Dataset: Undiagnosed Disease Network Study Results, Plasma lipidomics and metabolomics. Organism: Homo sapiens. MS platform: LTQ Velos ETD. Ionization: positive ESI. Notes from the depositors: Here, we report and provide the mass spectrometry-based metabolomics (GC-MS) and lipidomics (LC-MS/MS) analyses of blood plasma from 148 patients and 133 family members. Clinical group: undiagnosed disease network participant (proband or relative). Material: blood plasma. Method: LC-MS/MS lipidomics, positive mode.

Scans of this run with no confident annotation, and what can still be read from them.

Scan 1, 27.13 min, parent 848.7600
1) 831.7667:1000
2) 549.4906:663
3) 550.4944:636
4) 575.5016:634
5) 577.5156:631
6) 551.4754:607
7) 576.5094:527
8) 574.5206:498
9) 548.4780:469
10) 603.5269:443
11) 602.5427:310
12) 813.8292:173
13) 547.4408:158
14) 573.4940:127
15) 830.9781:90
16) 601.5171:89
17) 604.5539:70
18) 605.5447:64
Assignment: Composition C53H100NO6+; not identified further. Likely class: Glycerolipids. What was isolated is the M+2 isotope of that ion. Estimated probability 0.90.

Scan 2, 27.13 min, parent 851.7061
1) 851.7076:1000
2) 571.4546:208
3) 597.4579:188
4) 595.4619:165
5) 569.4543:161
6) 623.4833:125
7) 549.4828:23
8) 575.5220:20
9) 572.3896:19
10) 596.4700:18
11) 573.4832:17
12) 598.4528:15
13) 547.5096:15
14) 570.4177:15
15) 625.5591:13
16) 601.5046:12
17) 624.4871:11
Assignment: Best ion formula, uncertain: C53H96NaO6+. A better scan would help confirm this.

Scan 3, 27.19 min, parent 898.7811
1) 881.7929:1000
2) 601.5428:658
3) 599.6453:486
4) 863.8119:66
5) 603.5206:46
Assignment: Best ion formula, uncertain: C57H104NO6+. A better scan would help confirm this. Estimated probability 0.84.
Peak formulas, by exact mass: 601.5428 C39H71NO3+•; 599.6453 C43H83+

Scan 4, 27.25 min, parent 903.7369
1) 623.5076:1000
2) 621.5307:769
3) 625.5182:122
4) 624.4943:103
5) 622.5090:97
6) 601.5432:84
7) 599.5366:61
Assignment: Composition C57H100NaO6+; not identified further. A better scan would help confirm this.

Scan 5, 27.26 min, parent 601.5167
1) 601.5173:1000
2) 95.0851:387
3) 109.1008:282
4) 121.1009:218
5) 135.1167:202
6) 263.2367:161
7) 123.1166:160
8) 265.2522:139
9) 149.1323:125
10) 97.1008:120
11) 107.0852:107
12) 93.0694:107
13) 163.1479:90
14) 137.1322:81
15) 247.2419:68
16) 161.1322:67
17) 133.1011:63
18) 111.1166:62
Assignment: Best ion formula, uncertain: C39H69O4+. Estimated probability 0.85.
Peak formulas, by exact mass: 601.5173 precursor; 265.2522 C18H33O+; 263.2367 C18H31O+; 247.2419 C18H31+; 163.1479 C12H19+; 161.1322 C12H17+; 149.1323 C11H17+; 137.1322 C10H17+; 135.1167 C10H15+; 133.1011 C10H13+; 123.1166 C9H15+; 121.1009 C9H13+; 111.1166 C8H15+; 109.1008 C8H13+; 107.0852 C8H11+; 97.1008 C7H13+; 95.0851 C7H11+; 93.0694 C7H9+

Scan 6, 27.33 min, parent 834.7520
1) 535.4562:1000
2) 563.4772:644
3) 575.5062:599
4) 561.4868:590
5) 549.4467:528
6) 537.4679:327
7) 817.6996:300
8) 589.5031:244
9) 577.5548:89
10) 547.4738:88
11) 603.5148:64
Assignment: Composition C52H100NO6+; not identified further.

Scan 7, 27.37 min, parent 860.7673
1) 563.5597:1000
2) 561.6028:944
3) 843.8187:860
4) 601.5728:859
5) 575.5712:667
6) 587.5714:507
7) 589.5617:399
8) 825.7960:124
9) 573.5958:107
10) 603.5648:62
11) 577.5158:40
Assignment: Best ion formula, uncertain: C54H102NO6+.

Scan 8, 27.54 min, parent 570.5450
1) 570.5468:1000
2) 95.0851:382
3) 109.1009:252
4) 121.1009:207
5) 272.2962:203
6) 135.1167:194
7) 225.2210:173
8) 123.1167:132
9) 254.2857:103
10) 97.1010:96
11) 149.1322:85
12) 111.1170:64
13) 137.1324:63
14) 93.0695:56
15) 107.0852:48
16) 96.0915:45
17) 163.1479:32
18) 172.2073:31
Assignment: Best ion formula, uncertain: C35H72NO4+. A better scan would help confirm this. Estimated probability 0.67.
Peak formulas, by exact mass: 570.5468 precursor; 225.2210 C15H29O+; 163.1479 C12H19+; 149.1322 C11H17+; 137.1324 C10H17+; 135.1167 C10H15+; 123.1167 C9H15+; 121.1009 C9H13+; 111.1170 C8H15+; 109.1009 C8H13+; 107.0852 C8H11+; 97.1010 C7H13+; 95.0851 C7H11+; 93.0695 C7H9+

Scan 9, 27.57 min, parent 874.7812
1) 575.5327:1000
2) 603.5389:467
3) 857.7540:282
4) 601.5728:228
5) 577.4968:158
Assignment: Best ion formula, uncertain: C55H104NO6+.

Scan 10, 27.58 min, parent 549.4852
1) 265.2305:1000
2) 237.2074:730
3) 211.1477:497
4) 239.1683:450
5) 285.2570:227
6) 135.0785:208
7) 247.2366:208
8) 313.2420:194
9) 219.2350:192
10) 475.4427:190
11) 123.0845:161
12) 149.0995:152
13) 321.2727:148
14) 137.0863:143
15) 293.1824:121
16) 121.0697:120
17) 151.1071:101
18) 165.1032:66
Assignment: Composition C35H65O4+; not identified further. A better scan would help confirm this.

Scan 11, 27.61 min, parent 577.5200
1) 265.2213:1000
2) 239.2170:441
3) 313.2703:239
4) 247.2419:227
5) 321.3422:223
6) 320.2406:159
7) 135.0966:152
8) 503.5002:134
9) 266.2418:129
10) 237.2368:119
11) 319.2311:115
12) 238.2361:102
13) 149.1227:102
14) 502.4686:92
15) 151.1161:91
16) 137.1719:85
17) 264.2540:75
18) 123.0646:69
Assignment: Composition C37H69O4+; not identified further. A better scan would help confirm this.

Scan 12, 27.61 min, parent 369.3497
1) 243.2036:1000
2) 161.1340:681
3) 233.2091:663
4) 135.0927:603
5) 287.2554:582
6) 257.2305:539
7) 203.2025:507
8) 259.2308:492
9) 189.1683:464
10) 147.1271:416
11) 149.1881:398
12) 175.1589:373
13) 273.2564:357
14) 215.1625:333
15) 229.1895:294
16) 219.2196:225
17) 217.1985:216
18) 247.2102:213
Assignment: Composition C27H45+; not identified further. A better scan would help confirm this. Much of the strong signal is not assigned to this ion.

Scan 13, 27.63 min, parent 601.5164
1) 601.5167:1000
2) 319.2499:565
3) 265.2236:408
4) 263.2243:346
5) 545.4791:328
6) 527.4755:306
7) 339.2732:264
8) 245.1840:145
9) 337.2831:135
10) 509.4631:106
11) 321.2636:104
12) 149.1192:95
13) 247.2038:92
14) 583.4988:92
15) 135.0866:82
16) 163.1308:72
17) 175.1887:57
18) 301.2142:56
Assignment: Best ion formula, uncertain: C39H69O4+. A better scan would help confirm this. Much of the strong signal is not assigned to this ion.

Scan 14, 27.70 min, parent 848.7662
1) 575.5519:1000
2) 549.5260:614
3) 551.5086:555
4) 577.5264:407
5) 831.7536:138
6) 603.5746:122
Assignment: Composition C53H102NO6+; not identified further. A better scan would help confirm this.

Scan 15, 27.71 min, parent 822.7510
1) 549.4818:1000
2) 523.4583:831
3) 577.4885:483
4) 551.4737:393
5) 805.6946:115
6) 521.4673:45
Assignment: Composition C51H100NO6+; not identified further. Much of the strong signal is not assigned to this ion.

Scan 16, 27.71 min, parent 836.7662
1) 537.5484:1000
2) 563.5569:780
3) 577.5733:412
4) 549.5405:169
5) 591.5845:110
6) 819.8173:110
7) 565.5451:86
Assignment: Best ion formula, uncertain: C52H102NO6+. A better scan would help confirm this.

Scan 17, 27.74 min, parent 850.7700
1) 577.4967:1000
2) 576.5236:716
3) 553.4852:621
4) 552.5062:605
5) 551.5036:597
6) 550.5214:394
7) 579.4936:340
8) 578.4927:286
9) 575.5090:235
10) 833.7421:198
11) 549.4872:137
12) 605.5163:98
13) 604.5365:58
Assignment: Best ion formula, uncertain: C53H102NO6+. What was isolated is the M+2 isotope of that ion.

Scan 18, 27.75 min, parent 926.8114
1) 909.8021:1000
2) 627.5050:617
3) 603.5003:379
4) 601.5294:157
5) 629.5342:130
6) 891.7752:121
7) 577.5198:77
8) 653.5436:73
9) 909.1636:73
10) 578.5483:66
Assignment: Best ion formula, uncertain: C59H108NO6+. Much of the strong signal is not assigned to this ion.

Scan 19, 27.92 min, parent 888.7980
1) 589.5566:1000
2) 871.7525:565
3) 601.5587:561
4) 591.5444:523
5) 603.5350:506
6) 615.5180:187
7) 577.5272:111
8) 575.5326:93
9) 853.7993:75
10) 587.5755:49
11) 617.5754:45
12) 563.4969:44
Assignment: Ion C56H106NO6+, likely [M+NH4]+ of C56H102O6; structure open.

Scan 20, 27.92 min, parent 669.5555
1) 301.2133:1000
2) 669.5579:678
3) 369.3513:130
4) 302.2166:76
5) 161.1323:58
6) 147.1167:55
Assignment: Tentatively the lipid CE 18:3 (C45H74O2, [M+Na]+). Estimated probability 0.55.
Peak formulas, by exact mass: 669.5579 precursor; 369.3513 C27H45+; 301.2133 C18H30NaO2+; 161.1323 C12H17+; 147.1167 C11H15+

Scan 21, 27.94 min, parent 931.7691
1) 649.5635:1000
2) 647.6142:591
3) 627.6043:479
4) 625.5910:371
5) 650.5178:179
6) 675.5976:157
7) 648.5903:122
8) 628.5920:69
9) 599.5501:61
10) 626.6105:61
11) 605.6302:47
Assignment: Composition C59H104NaO6+; not identified further. A better scan would help confirm this.

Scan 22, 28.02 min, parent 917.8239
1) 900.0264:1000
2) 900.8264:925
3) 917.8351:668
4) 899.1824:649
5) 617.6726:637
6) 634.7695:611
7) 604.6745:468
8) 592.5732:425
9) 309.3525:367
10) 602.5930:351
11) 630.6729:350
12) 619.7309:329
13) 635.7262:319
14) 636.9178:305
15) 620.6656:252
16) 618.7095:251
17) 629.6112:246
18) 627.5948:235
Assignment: Best ion formula, uncertain: C57H109N2O6+. A better scan would help confirm this.

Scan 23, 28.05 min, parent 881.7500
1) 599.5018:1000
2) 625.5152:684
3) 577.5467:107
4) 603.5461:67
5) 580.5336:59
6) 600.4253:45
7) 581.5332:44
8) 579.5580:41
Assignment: Ion C55H102NaO6+, likely [M+Na]+ of C55H102O6; structure open. Likely class: Glycerolipids. A better scan would help confirm this. Estimated probability 0.83.
Peak formulas, by exact mass: 625.5152 C39H70NaO4+; 603.5461 C41H72NaO+

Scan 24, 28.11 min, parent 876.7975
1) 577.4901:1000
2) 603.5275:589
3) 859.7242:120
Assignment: Best ion formula, uncertain: C55H106NO6+. A better scan would help confirm this. Much of the strong signal is not assigned to this ion.

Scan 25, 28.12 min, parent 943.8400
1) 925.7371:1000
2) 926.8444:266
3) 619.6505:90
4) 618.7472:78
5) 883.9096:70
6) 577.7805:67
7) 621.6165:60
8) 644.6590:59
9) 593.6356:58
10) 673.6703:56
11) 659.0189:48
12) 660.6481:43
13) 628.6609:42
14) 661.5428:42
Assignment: Best ion formula, uncertain: C59H111N2O6+. This ion alone may not settle the call.
